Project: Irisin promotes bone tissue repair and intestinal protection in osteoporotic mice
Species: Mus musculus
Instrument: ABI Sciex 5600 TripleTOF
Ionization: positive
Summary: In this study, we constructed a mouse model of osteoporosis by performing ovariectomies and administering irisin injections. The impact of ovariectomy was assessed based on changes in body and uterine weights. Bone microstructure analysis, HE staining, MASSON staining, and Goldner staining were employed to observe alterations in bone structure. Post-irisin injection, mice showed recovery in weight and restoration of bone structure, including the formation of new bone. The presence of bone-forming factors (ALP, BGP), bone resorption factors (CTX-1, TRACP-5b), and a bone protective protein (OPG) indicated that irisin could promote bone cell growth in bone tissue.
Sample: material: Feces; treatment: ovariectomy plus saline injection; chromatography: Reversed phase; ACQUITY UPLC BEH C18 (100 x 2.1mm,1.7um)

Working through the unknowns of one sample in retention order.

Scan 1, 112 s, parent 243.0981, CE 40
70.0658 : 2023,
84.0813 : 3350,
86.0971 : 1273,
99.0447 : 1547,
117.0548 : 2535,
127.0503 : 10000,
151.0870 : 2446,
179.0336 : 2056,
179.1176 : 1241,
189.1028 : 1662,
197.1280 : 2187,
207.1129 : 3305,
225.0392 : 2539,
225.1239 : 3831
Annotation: Tentatively Thymidine, Cc1cn(C2CC(O)C(CO)O2)c(=O)[nH]c1=O (C10H14N2O5, [M+H]+). Class: Pyrimidine nucleosides. Estimated probability 0.53. The spectrum may be mixed.
Peak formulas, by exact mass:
- 70.0658 C4H8N+
- 84.0813 C5H10N+
- 86.0971 C5H12N+
- 99.0447 C5H7O2+
- 117.0548 C5H9O3+
- 127.0503 C5H7N2O2+
- 151.0870 C8H11N2O+ (C2H4O4 lost)
- 179.0336 C9H7O4+ (CH8N2O lost)
Chance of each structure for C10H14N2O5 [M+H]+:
- Thymidine, Cc1cn(C2CC(O)C(CO)O2)c(=O)[nH]c1=O: 53%
- CC(=O)C1=NC(=O)N(C2CC(O)C(CO)O2)C1: 9%
- Cc1cn(C2OCC(O)C2CO)c(=O)nc1O: 5%
- Cc1cn(CC2COC(CO)O2)c(=O)[nH]c1=O: 4%
- other: 29%

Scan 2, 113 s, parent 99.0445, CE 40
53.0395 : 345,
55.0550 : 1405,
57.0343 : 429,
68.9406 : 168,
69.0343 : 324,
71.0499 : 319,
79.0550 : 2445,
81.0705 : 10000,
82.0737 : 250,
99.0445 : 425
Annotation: Ion C5H7O2+, likely [M+H]+ of C5H6O2; structure open. Some main peaks are unassigned, so the spectrum may be mixed. The spectrum may be mixed.

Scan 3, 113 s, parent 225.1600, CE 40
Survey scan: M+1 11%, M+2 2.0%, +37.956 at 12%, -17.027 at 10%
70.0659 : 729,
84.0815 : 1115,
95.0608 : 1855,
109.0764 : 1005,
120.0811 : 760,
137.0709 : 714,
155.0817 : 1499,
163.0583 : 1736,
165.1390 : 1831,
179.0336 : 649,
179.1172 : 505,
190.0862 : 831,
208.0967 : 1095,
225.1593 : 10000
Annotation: Ion formula probably C12H21N2O2+. This ion alone may not settle the call. Estimated probability 0.89.
Peak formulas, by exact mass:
- 70.0659 C4H8N+
- 84.0815 C5H10N+
- 95.0608 C5H7N2+
- 109.0764 C6H9N2+
- 120.0811 C8H10N+
- 137.0709 C7H9N2O+ (C5H12O lost)
- 155.0817 C7H11N2O2+ (C5H10 lost)
- 165.1390 C10H17N2+ (C2H4O2 lost)
- 225.1593 C12H21N2O2+ (precursor)

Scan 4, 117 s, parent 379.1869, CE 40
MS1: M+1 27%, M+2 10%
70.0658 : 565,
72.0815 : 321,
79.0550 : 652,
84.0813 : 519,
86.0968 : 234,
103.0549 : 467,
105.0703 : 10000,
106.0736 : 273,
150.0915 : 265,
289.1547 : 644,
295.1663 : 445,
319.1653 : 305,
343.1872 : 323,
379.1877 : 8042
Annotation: Tentative formulas, best first: C19H27N2O6+ (94% of fragment height). The first would be C19H26N2O6 as [M+H]+. Assuming C19H27N2O6+: peaks explained: 295.1663 C15H23N2O4+, 289.1547 C16H21N2O3+, 105.0703 C8H9+, 103.0549 C8H7+, 84.0813 C5H10N+, 79.0550 C6H7+, 70.0658 C4H8N+.

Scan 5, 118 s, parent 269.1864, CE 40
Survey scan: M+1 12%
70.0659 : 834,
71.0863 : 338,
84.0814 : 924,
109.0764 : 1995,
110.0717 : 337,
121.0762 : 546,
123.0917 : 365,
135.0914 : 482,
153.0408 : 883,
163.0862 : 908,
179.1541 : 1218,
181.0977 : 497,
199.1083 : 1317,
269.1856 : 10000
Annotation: Tentative formulas, best first: C14H25N2O3+ (83% of fragment height). The first would be C14H24N2O3 as [M+H]+. Assuming C14H25N2O3+: main product ions: 199.1083 C9H15N2O3+, 181.0977 C9H13N2O2+, 179.1541 C11H19N2+, 135.0914 C8H11N2+, 123.0917 C7H11N2+, 121.0762 C7H9N2+, 109.0764 C6H9N2+, 84.0814 C5H10N+, 71.0863 C5H11+, 70.0659 C4H8N+.

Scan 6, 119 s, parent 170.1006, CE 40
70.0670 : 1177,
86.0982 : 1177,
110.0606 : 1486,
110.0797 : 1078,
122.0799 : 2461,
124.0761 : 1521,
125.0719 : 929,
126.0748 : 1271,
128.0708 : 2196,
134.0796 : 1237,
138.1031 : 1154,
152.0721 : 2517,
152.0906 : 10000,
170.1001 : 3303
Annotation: Composition C8H13N2O2+; not identified further. The selected precursor is its M+1 isotope peak. The spectrum may be mixed.

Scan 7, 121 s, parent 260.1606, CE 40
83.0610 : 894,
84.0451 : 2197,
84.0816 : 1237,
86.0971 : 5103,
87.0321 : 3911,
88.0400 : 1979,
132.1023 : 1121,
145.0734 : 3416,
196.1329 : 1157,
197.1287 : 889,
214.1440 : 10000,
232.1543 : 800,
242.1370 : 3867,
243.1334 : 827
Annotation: Ion C11H22N3O4+, likely [M+H]+ of C11H21N3O4; structure open. Class: Carboxylic acids and derivatives. Estimated probability 0.74. The spectrum may be mixed.
Peak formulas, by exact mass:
- 83.0610 C4H7N2+
- 84.0451 C4H6NO+
- 84.0816 C5H10N+
- 86.0971 C5H12N+
- 88.0400 C3H6NO2+
- 132.1023 C6H14NO2+
- 197.1287 C10H17N2O2+ (CH5NO2 lost)

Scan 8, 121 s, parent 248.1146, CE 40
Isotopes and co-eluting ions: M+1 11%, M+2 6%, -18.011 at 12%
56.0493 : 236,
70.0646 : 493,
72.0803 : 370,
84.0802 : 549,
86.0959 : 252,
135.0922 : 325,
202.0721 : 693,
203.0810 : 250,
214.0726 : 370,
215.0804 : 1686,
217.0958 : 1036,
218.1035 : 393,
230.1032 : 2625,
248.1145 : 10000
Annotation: Ion C11H14N5O2+, likely [M+H]+ of C11H13N5O2; structure open. Estimated probability 0.73.
Peak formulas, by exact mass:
- 56.0493 C3H6N+
- 70.0646 C4H8N+
- 72.0803 C4H10N+
- 84.0802 C5H10N+
- 135.0922 C8H11N2+
- 214.0726 C10H8N5O+ (CH6O lost)
- 215.0804 C10H9N5O+•
- 217.0958 C10H11N5O+•
- 218.1035 C10H12N5O+ (CH2O lost)
- 248.1145 C11H14N5O2+ (precursor)
Chance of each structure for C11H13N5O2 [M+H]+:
- CC(CO)c1cn2c3nc[nH]c3c(=O)n(C)c2n1 (in silico): 17%
- other: 83%
